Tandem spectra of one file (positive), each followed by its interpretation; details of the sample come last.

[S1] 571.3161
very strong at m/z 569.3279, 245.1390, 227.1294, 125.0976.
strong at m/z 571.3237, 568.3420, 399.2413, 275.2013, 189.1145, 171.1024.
Composition C29H47O11+; not identified further. Another ion of the same compound would help confirm this. Confidence 0.95. Observed at 6.2 min.

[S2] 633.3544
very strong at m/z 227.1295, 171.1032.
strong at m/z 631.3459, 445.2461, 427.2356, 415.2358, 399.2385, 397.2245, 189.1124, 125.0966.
Best ion formula, uncertain: C31H53O13+. Observed at 6.1 min.

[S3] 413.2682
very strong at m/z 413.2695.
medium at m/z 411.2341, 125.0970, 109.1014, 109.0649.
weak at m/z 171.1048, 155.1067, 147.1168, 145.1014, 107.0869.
Composition C24H38NaO4+; not identified further. Likely class: Steroids and steroid derivatives. Another ion of the same compound would help confirm this. Confidence 0.98. Observed at 6.2 min.

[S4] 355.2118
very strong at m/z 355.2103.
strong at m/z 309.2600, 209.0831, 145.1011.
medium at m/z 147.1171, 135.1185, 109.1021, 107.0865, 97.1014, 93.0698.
By mass alone: 135.1185 C10H15+, 109.1021 C8H13+, 107.0865 C8H11+. Observed at 6.2 min.

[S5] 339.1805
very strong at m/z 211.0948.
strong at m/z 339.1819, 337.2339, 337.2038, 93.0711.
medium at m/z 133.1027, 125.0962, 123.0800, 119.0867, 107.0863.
Best ion formula, uncertain: C18H27O6+. This spectrum alone may not be enough to confirm it. Observed at 6.1 min.

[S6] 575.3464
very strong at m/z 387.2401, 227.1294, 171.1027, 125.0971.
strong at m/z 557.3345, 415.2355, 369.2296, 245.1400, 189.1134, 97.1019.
Neutral losses: H2O to 557.3345. Best ion formula, uncertain: C29H51O11+. Observed at 6.3 min.

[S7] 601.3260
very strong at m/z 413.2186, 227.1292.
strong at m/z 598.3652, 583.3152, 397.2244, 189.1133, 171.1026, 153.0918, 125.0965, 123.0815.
Neutral losses: H2O to 583.3152. Best ion formula, uncertain: C30H49O12+. Confidence 0.58. Observed at 6.3 min.

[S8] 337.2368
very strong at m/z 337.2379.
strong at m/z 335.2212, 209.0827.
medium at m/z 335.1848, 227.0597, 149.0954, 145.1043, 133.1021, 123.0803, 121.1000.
By mass alone: 133.1021 C10H13+. Observed at 6.3 min.

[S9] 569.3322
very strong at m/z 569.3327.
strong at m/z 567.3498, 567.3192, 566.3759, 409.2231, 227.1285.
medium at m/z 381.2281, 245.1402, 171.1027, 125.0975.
Likely formula C28H50O10 ([M+Na]+, ion C28H50NaO10+). Confidence 0.75. Observed at 6.2 min.

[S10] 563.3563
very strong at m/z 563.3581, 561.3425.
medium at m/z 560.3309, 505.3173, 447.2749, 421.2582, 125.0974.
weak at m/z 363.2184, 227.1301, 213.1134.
Tentative formulas, best first: C27H51N2O10+, score 0.41. Observed at 6.3 min.

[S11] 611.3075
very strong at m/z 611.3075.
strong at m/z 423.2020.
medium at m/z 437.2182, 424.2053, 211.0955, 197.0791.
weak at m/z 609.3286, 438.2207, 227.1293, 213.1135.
Best ion formula, uncertain: C29H48NaO12+. Observed at 6.2 min.

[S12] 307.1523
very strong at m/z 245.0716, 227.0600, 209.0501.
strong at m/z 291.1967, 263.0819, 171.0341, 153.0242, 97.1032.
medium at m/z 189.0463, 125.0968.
Reads as calcium adduct ion (CaC12H29NO3S+). Confidence 0.56. Observed at 6.3 min.

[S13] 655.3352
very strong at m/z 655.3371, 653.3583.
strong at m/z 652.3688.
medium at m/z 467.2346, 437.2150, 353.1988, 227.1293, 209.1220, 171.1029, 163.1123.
Best ion formula, uncertain: C31H52NaO13+. Observed at 6.2 min.

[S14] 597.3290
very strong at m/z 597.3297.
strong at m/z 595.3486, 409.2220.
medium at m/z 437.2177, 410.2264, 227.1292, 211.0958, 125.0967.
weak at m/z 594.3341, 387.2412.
Composition C29H50NaO11+; not identified further. Likely class: Glycerolipids. Confidence 0.98. Observed at 6.3 min.

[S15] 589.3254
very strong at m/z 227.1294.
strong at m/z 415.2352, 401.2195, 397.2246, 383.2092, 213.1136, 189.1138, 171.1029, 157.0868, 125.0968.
Best ion formula, uncertain: C29H49O12+. Observed at 6.2 min.

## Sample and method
Sample origin: Homo sapiens
Acquired on: maXis
Preparation in this study: C18 reversed-phase UPLC coupled to a Bruker Daltonics maXis Impact QTOF mass spectrometer for untargeted metabolomics.
Method: C18 RP-UPLC, Bruker maXis Impact
Data set: ONR Fecal match - ONR Plasma match
